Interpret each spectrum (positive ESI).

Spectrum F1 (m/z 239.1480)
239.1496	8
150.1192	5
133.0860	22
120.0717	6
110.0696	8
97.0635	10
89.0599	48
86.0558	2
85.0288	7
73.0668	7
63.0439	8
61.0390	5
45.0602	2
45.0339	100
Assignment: Fragments: 89.0599 C4H9O2+, 45.0339 C2H5O+. Tentatively pentaethylene glycol, OCCOCCOCCOCCOCCO (C10H22O6, [M+H]+). Likely class: Organooxygen compounds. (p = 0.64).
Ranked candidates for C10H22O6 [M+H]+: pentaethylene glycol, OCCOCCOCCOCCOCCO (64%) | not listed (36%)

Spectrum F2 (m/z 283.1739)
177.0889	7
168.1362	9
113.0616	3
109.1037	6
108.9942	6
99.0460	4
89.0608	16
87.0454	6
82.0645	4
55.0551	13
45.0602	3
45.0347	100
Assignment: Best ion formula, uncertain: C12H27O7+. This spectrum alone may not be enough to confirm it.

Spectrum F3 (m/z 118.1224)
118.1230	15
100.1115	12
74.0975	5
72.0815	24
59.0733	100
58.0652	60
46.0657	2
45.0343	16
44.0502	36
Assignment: [M+H]+ of C6H15NO, probably N,N-Diethylethanolamine, CCN(CC)CCO. Likely class: Organonitrogen compounds. (p = 0.80).
Ranked candidates for C6H15NO [M+H]+: N,N-Diethylethanolamine, CCN(CC)CCO (80%) | not listed (20%)

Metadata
Species: Homo sapiens
Mass spectrometer: 6545 Q-TOF LC/MS
Project: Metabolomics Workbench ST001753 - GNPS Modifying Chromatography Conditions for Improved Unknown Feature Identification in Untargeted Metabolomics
